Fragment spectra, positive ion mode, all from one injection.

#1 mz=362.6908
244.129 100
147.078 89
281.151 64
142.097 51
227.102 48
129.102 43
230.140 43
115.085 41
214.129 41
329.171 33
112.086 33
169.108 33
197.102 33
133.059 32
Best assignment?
Small ions: 142.097 C6H12N3O+, 129.102 C6H13N2O+, 112.086 C5H10N3+. Retention time: 57 s.

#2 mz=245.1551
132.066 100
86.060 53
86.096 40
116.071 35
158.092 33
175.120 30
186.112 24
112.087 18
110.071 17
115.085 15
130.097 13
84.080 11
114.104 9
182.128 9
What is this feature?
Small ions: 110.071 C5H8N3+. Often a marker: 110.071 (histidine immonium); isomers are possible. Retention time: 58 s.

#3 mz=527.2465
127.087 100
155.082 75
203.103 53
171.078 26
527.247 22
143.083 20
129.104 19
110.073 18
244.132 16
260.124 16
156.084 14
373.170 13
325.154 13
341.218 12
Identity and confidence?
Small ions: 127.087 C6H11N2O+. Tentative formulas, best first: C23H41N2NaO8P+ (score 0.09, explains 88%). Retention time: 59 s.

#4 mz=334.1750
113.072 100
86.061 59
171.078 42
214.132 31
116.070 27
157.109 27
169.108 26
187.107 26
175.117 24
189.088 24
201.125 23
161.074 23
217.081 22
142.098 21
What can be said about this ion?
Small ions: 169.108 C7H13N4O+, 116.070 C5H10NO2+, 113.072 C5H9N2O+, 86.061 C4H8NO+. Retention time: 64 s.

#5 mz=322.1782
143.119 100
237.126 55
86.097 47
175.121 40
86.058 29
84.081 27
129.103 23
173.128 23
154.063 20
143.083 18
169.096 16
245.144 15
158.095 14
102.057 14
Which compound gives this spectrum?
Small ions: 86.097 C5H12N+, 84.081 C5H10N+. Often a marker: 86.097 (leucine or isoleucine immonium), 84.081 (lysine or pipecolate immonium); isomers are possible. Retention time: 78 s.

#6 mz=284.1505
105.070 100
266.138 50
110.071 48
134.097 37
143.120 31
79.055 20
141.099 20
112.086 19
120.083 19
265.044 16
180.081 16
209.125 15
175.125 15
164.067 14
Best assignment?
Ion formula C14H22NO5+; adduct and structure open. A better scan would help confirm this. Retention time: 87 s.

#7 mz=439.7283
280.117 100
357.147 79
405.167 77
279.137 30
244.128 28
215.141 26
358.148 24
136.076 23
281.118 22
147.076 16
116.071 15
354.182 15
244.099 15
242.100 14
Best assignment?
Small ions: 147.076 C5H11N2O3+, 116.071 C5H10NO2+. Retention time: 106 s.

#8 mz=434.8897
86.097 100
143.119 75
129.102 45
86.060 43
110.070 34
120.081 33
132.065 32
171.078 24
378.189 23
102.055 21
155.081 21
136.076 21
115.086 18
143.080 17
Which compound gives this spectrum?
Small ions: 136.076 C8H10NO+, 132.065 C5H10NO3+, 120.081 C8H10N+, 115.086 C5H11N2O+, 102.055 C4H8NO2+, 86.097 C5H12N+, 86.060 C4H8NO+. Often a marker: 136.076 (tyrosine immonium), 120.081 (phenylalanine immonium), 86.097 (leucine or isoleucine immonium); isomers are possible. Retention time: 137 s.

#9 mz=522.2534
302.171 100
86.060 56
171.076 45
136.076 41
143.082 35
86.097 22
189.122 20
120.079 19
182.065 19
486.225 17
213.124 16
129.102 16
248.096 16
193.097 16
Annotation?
Ion formula probably C24H36N5O8+. Retention time: 148 s.
Annotated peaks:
302.171 = C13H24N3O5+
213.124 = C10H17N2O3+
193.097 = C10H13N2O2+
182.065 = C5H12NO6+
171.076 = C7H11N2O3+
143.082 = C6H11N2O2+
136.076 = C8H10NO+
129.102 = C6H13N2O+
86.097 = C5H12N+
86.060 = C4H8NO+

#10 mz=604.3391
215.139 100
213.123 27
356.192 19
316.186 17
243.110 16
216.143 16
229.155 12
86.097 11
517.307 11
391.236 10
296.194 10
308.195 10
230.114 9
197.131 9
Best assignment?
Small ions: 86.097 C5H12N+. Retention time: 156 s.

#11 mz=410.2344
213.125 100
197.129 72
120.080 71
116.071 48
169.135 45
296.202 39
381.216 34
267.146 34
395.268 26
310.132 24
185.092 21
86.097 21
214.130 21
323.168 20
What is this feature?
Small ions: 120.080 C8H10N+, 116.071 C5H10NO2+. Often a marker: 120.080 (phenylalanine immonium); isomers are possible. Retention time: 166 s.

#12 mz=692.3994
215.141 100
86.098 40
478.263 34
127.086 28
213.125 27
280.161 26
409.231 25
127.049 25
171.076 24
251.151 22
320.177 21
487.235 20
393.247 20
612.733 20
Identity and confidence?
Small ions: 171.076 C7H11N2O3+. Retention time: 177 s.

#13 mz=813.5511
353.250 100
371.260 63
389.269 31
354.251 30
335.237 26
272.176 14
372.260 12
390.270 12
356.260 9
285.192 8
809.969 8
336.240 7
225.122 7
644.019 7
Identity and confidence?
Ion formula C48H77O10+; adduct and structure open. Retention time: 265 s.

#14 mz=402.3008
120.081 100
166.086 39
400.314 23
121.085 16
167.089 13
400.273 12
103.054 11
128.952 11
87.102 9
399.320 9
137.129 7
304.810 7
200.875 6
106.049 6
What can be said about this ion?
A weak lead: FA 16:1 amide of phenylalanine, C25H39NO3, [M+H]+. Retention time: 411 s.
Annotated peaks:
166.086 = C9H12NO2+
120.081 = C8H10N+
106.049 = C3H8NO3+
103.054 = C8H7+

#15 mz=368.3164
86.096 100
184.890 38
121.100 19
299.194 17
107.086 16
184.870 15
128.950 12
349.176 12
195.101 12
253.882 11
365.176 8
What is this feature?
Ion C22H42NO3+, likely [M+H]+ of C22H41NO3; structure open. Retention time: 411 s.
Annotated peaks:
195.101 = C11H15O3+ loss of C11H27N
121.100 = C9H13+
107.086 = C8H11+
86.096 = C5H12N+

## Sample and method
Source: Bacteroides caccae
Acquired on: maXis
Preparation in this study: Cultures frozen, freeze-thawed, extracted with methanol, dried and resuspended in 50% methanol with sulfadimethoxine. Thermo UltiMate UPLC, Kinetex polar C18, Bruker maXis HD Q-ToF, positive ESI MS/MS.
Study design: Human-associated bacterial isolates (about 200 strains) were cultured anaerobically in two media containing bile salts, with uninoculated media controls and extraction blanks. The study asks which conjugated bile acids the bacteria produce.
Run details: medium: reinforced clostridial medium with bile salts; material: bacterial culture; time: 72 h anaerobic incubation; method: polar C18 reverse phase, positive ESI, maXis Q-ToF; strain: Bacteroides caccae CL03T12C61; extract: methanol
Study: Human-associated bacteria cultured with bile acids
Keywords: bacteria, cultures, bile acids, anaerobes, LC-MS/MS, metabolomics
